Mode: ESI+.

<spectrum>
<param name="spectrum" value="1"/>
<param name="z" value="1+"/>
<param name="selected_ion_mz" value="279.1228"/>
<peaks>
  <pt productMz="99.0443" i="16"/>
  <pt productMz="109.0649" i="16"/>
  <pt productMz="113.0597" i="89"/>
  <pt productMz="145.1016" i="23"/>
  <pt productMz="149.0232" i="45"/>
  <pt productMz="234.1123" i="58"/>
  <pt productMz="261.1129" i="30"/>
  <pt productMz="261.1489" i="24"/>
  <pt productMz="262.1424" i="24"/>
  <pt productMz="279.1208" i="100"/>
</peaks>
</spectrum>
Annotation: Mass differences fit H2O to 261.1129. By mass alone: 145.1016 C11H13+, 113.0597 C6H9O2+, 109.0649 C7H9O+, 99.0443 C5H7O2+. Retention time: 297 s.

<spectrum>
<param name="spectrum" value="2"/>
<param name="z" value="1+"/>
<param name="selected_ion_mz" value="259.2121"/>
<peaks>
  <pt productMz="84.0447" i="12" ann="C4H6NO+"/>
  <pt productMz="114.0662" i="93" ann="C4H8N3O+"/>
  <pt productMz="114.1279" i="29" ann="C7H16N+"/>
  <pt productMz="168.1384" i="100" ann="C10H18NO+ (C2H9N3O lost)"/>
  <pt productMz="169.1416" i="17"/>
  <pt productMz="200.1640" i="34" ann="C11H22NO2+ (CH5N3 lost)"/>
  <pt productMz="208.9543" i="19"/>
  <pt productMz="210.1600" i="39" ann="C11H20N3O+ (CH7NO lost)"/>
  <pt productMz="236.9490" i="35"/>
  <pt productMz="259.2125" i="90" ann="C12H27N4O2+ (precursor)"/>
</peaks>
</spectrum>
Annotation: Likely formula C12H26N4O2 ([M+H]+, ion C12H27N4O2+). Retention time: 308 s.

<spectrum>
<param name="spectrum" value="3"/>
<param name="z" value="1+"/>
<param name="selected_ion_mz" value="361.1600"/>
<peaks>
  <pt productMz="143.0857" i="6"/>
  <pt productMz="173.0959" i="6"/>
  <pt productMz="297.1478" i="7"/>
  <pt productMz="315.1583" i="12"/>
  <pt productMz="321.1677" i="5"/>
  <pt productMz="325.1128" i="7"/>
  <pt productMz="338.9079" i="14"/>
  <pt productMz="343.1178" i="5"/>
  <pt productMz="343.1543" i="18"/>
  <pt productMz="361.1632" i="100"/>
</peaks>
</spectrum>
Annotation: By mass alone: 143.0857 C11H11+. Retention time: 310 s.

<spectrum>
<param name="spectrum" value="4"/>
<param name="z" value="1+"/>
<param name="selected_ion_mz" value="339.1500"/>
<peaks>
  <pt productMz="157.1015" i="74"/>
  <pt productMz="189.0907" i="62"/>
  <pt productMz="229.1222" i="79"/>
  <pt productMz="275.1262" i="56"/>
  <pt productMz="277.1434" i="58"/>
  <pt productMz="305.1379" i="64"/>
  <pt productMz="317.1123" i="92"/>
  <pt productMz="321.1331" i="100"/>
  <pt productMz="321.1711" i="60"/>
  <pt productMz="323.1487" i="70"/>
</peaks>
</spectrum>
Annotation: By mass alone: 157.1015 C12H13+. Retention time: 311 s.

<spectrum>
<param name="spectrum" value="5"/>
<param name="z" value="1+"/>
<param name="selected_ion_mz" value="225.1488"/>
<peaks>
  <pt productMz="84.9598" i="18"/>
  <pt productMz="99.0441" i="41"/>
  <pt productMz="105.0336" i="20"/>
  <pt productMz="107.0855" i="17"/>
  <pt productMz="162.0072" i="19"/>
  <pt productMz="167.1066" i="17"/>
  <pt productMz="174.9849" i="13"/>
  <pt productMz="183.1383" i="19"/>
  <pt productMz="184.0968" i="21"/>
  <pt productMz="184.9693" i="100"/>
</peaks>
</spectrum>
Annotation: Composition C13H21O3+; not identified further. A better scan would help confirm this. Some main peaks are unassigned, so the spectrum may be mixed. Retention time: 315 s.

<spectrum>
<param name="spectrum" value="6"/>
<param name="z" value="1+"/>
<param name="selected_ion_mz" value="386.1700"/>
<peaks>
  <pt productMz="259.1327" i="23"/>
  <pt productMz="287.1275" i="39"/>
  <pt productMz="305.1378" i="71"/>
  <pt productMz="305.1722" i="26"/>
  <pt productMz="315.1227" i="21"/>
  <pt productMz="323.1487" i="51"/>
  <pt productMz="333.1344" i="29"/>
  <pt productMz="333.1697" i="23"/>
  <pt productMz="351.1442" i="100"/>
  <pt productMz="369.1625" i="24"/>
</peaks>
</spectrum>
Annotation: No annotation. Retention time: 317 s.

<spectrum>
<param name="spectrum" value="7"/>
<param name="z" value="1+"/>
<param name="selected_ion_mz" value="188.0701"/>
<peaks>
  <pt productMz="124.0151" i="12"/>
  <pt productMz="132.0811" i="21" ann="C9H10N+ (C2O2 lost)"/>
  <pt productMz="144.0808" i="16" ann="C10H10N+ (CO2 lost)"/>
  <pt productMz="148.0187" i="31"/>
  <pt productMz="159.0681" i="100" ann="C10H9NO+•"/>
  <pt productMz="160.0759" i="47" ann="C10H10NO+ (CO lost)"/>
  <pt productMz="161.0597" i="13" ann="C10H9O2+ (HCN lost)"/>
  <pt productMz="166.0294" i="67"/>
  <pt productMz="170.0606" i="12" ann="C11H8NO+ (H2O lost)"/>
  <pt productMz="188.0703" i="76" ann="C11H10NO2+ (precursor)"/>
</peaks>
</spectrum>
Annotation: Ion formula probably C11H10NO2+. The call may need more than this one scan. Retention time: 360 s.

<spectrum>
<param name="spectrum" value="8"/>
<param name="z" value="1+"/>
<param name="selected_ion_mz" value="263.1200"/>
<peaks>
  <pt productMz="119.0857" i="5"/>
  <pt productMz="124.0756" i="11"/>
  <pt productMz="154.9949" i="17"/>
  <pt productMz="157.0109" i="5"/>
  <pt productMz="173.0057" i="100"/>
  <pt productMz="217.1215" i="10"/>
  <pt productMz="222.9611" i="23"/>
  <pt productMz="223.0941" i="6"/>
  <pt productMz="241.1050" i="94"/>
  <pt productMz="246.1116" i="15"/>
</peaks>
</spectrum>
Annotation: By mass alone: 124.0756 C7H10NO+, 119.0857 C9H11+. Retention time: 360 s.

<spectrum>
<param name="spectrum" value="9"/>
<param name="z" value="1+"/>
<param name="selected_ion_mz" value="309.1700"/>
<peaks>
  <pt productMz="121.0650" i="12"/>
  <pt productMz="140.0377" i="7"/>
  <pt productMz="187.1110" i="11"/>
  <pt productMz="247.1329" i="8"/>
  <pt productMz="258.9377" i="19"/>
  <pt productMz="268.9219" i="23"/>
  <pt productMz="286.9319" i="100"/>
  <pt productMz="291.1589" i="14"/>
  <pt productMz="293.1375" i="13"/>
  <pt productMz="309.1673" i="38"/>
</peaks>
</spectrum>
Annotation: Ion formula probably C17H25O5+. A better scan would help confirm this. Some main peaks are unassigned, so the spectrum may be mixed. Retention time: 379 s.

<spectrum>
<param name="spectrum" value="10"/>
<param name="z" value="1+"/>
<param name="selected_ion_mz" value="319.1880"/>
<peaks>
  <pt productMz="119.0856" i="6" ann="C9H11+"/>
  <pt productMz="133.1021" i="5" ann="C10H13+"/>
  <pt productMz="143.0855" i="6" ann="C11H11+"/>
  <pt productMz="145.1018" i="5" ann="C11H13+"/>
  <pt productMz="247.1803" i="5"/>
  <pt productMz="273.1839" i="7" ann="C16H26NaO2+ (CH2O2 lost)"/>
  <pt productMz="283.1678" i="5"/>
  <pt productMz="301.1442" i="5"/>
  <pt productMz="301.1786" i="8" ann="C17H26NaO3+ (H2O lost)"/>
  <pt productMz="319.1881" i="100" ann="C17H28NaO4+ (precursor)"/>
</peaks>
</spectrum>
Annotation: Ion formula probably C17H28NaO4+. Retention time: 434 s.

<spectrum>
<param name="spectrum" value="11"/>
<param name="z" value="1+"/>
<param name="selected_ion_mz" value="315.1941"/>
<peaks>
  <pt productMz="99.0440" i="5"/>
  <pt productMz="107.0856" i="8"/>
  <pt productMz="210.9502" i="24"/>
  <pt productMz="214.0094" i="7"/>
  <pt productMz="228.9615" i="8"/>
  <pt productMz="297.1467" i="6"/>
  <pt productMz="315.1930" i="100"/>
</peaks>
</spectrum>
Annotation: By mass alone: 107.0856 C8H11+, 99.0440 C5H7O2+. Retention time: 463 s.

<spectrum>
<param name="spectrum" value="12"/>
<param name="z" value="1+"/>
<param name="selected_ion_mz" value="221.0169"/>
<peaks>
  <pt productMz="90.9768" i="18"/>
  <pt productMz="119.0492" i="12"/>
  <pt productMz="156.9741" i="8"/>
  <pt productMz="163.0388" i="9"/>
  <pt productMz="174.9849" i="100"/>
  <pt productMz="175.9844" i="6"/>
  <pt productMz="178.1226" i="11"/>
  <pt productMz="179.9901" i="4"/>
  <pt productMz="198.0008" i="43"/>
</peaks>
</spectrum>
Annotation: Reads as inorganic or metal-containing ion. Retention time: 465 s.

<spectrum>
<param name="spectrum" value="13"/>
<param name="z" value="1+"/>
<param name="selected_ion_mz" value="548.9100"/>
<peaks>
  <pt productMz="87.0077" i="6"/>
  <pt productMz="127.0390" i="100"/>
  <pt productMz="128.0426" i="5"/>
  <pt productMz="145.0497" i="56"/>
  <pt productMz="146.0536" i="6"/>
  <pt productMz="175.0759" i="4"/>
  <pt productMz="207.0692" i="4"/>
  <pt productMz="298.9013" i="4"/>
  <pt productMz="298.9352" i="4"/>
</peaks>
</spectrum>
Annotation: By mass alone: 127.0390 C6H7O3+, 87.0077 C3H3O3+. Retention time: 475 s.

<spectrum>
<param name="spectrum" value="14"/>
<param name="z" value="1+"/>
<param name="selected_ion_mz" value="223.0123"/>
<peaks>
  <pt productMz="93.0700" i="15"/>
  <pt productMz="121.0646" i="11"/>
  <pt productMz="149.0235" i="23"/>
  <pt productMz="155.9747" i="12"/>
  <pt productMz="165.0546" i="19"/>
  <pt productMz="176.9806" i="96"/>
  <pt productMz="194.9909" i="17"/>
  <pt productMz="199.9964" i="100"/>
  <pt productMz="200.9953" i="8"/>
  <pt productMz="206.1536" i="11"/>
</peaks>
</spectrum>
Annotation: Reads as metal adduct ion. Retention time: 478 s.

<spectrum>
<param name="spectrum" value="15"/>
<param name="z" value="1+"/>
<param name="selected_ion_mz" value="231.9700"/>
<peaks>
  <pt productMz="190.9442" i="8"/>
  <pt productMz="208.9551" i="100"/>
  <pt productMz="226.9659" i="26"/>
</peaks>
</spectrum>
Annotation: Reads as inorganic or metal-containing ion. Retention time: 504 s.

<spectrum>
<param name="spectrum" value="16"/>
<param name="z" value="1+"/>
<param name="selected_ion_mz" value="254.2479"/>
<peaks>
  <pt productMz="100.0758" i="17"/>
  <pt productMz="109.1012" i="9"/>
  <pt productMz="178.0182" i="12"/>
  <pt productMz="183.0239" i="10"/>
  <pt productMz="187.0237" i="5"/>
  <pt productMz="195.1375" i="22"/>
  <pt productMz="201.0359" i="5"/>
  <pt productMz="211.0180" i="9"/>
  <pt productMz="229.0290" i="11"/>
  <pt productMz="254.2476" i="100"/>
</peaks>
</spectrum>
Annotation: Ion formula probably C16H32NO+. A better scan would help confirm this. Retention time: 535 s.

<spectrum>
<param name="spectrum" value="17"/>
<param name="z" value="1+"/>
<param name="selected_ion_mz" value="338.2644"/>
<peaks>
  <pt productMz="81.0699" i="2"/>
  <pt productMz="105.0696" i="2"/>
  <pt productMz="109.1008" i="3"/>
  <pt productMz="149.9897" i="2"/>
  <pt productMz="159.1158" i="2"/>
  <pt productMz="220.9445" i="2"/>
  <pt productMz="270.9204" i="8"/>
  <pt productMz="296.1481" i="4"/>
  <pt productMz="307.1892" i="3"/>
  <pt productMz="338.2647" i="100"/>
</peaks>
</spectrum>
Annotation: By mass alone: 109.1008 C8H13+, 105.0696 C8H9+, 81.0699 C6H9+. Retention time: 563 s.

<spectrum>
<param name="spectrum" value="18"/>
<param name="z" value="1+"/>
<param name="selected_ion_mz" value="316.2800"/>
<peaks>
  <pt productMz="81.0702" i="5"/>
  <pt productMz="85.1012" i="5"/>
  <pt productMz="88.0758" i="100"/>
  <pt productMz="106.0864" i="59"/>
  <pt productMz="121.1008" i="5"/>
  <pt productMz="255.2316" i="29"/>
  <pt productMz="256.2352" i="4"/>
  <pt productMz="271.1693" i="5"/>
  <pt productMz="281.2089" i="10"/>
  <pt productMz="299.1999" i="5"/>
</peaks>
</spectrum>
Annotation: By mass alone: 106.0864 C4H12NO2+, 88.0758 C4H10NO+. Retention time: 585 s.

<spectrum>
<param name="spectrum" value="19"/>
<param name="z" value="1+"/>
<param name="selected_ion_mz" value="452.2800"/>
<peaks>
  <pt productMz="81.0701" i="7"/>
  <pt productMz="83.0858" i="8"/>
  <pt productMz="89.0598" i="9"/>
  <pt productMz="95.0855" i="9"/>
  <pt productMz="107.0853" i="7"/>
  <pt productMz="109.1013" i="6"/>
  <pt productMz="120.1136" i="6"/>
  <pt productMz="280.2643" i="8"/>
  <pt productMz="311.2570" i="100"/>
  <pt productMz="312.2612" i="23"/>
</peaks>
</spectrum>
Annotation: By mass alone: 120.1136 C4H14N3O+, 109.1013 C8H13+, 107.0853 C8H11+, 95.0855 C7H11+, 89.0598 C4H9O2+, 83.0858 C6H11+, 81.0701 C6H9+. Retention time: 589 s.

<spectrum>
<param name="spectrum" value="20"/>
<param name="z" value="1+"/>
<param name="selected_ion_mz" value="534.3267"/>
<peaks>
  <pt productMz="85.0650" i="15" ann="C5H9O+"/>
  <pt productMz="97.1013" i="33" ann="C7H13+"/>
  <pt productMz="125.0962" i="55" ann="C8H13O+"/>
  <pt productMz="189.1121" i="49" ann="C9H17O4+"/>
  <pt productMz="227.1280" i="100" ann="C12H19O4+"/>
  <pt productMz="329.1962" i="63" ann="C17H29O6+"/>
  <pt productMz="397.2218" i="43"/>
  <pt productMz="398.2254" i="14"/>
  <pt productMz="415.2328" i="44" ann="C21H35O8+"/>
  <pt productMz="499.2894" i="32" ann="C26H43O9+ (H2O + NH3 lost)"/>
</peaks>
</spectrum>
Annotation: Ion formula probably C26H48NO10+. Retention time: 597 s.

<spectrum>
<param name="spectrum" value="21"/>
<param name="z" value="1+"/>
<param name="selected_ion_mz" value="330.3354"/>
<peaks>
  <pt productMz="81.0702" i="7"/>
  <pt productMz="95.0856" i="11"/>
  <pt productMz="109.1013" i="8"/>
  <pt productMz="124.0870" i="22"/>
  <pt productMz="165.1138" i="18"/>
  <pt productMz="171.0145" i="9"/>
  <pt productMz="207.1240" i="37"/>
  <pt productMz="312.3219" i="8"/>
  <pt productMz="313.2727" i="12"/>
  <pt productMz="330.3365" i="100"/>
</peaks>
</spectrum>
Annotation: Ion formula probably C20H44NO2+. The call may need more than this one scan. Retention time: 608 s.

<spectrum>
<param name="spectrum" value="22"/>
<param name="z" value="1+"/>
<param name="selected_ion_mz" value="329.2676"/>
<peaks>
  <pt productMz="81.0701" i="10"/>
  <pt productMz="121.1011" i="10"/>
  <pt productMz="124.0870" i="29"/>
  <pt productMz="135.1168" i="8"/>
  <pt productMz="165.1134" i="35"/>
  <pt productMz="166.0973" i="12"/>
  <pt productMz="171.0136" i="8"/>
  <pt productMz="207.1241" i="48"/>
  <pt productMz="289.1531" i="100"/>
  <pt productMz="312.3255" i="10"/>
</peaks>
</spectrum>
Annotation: Ion formula probably C19H37O4+. Some main peaks are unassigned, so the spectrum may be mixed. Retention time: 613 s.

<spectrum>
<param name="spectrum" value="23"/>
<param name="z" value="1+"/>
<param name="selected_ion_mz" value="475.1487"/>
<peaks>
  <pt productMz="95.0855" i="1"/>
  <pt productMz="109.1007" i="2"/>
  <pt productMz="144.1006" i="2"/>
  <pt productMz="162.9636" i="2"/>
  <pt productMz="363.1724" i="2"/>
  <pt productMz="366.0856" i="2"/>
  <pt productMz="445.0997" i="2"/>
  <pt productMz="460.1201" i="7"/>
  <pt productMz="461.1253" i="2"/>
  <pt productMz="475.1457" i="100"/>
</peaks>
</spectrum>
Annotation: By mass alone: 109.1007 C8H13+, 95.0855 C7H11+. Retention time: 616 s.

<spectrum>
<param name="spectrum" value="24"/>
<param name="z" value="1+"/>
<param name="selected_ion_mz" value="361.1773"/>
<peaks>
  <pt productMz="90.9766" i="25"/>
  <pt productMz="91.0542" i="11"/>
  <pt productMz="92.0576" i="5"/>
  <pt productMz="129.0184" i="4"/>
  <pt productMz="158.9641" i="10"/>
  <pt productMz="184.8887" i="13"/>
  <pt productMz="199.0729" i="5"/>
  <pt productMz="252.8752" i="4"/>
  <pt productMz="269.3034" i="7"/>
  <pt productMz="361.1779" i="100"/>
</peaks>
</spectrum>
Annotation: By mass alone: 91.0542 C7H7+. Often a marker: 91.0542 (benzyl or tropylium); isomers are possible. Retention time: 645 s.

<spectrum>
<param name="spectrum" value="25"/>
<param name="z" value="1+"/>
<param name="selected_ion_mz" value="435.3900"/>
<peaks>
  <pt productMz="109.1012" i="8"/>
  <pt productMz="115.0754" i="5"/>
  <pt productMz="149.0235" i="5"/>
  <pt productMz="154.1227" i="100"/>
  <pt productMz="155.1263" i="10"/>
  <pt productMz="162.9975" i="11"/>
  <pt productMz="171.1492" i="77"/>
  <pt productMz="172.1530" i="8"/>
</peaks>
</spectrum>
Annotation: By mass alone: 171.1492 C9H19N2O+, 154.1227 C9H16NO+, 109.1012 C8H13+. Retention time: 679 s.

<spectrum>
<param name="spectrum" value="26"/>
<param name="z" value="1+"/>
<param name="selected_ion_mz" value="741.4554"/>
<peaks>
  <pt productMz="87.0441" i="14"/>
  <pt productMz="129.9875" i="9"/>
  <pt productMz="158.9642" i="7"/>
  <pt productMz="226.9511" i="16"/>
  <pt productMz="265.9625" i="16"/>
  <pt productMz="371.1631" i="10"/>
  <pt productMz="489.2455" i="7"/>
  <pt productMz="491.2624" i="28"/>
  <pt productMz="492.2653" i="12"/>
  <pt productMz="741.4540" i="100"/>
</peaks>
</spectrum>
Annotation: By mass alone: 87.0441 C4H7O2+. Retention time: 693 s.

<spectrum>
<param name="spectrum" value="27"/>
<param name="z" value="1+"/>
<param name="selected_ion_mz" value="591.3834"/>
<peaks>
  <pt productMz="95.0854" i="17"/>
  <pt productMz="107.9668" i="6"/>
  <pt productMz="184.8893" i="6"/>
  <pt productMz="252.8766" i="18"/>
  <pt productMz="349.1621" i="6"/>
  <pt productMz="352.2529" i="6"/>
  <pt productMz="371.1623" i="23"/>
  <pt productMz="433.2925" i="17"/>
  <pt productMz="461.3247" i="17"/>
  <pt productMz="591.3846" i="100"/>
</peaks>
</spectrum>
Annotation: By mass alone: 95.0854 C7H11+. Retention time: 699 s.

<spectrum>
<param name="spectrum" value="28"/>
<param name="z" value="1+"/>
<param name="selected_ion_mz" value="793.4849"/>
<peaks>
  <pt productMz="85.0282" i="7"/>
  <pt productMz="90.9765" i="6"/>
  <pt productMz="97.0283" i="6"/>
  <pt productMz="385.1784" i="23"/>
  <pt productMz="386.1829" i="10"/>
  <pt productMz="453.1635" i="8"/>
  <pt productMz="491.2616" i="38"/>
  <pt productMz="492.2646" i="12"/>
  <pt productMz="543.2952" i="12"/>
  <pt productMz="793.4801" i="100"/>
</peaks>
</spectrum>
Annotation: By mass alone: 97.0283 C5H5O2+, 85.0282 C4H5O2+. Retention time: 705 s.

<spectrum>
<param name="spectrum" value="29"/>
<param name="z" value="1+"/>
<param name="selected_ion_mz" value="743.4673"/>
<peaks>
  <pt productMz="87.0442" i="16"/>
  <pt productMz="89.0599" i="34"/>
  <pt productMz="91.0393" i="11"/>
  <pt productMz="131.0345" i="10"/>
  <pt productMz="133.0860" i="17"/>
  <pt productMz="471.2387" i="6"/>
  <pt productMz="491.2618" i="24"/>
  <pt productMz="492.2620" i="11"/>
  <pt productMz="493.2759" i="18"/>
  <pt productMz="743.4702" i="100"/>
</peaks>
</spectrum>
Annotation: By mass alone: 133.0860 C6H13O3+, 91.0393 C3H7O3+, 89.0599 C4H9O2+, 87.0442 C4H7O2+. Often a marker: 133.0860 (polyethylene glycol unit), 89.0599 (polyethylene glycol unit); isomers are possible. Retention time: 709 s.

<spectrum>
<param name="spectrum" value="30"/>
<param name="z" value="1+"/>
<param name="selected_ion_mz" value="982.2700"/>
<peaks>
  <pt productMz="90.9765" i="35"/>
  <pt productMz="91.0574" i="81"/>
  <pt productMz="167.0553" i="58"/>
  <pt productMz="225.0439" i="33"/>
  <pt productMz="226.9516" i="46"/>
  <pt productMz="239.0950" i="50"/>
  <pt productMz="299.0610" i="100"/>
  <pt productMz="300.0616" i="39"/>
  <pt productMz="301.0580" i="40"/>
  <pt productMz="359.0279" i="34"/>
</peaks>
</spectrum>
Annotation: Reads as siloxane background ion. Retention time: 780 s.

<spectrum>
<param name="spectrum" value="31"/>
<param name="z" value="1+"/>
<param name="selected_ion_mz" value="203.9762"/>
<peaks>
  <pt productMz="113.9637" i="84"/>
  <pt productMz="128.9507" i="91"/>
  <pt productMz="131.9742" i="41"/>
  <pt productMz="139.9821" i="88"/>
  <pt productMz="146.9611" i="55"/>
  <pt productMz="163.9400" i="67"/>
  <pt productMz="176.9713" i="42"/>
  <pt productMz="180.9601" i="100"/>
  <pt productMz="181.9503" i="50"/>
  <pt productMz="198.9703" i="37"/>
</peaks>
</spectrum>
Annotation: Reads as inorganic or metal-containing ion. Retention time: 796 s.

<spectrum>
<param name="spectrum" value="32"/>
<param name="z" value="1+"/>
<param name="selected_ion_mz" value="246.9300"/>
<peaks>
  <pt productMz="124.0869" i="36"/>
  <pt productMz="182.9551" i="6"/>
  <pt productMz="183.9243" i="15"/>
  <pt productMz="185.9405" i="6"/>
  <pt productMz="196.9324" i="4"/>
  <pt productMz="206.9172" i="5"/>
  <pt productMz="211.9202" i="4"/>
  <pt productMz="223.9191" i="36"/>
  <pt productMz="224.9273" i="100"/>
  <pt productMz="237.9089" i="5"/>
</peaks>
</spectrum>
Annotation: Reads as inorganic or metal-containing ion. Retention time: 808 s.

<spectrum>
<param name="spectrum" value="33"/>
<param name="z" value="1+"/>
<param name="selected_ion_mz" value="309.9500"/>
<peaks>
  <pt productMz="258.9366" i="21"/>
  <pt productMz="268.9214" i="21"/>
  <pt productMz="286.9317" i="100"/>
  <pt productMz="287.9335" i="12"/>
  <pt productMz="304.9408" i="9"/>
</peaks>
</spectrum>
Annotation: Reads as inorganic or metal-containing ion. Retention time: 827 s.

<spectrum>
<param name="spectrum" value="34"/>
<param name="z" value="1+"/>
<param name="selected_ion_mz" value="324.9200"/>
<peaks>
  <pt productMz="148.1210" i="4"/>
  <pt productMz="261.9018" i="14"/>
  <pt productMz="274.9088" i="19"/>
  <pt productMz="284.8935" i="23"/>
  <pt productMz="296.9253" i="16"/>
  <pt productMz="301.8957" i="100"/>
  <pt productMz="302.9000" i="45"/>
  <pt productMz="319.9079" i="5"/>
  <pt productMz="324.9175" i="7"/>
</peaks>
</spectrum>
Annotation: Reads as inorganic or metal-containing ion. Retention time: 829 s.

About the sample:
Source given for the study: environmental samples
Instrument: Q Exactive
Preparation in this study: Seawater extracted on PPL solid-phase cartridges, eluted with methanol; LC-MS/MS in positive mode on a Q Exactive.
Method: positive mode
Extract: PPL solid-phase extraction
Material: seawater dissolved organic matter
Dataset: Marine DOM Hawaii K-Bay Survey
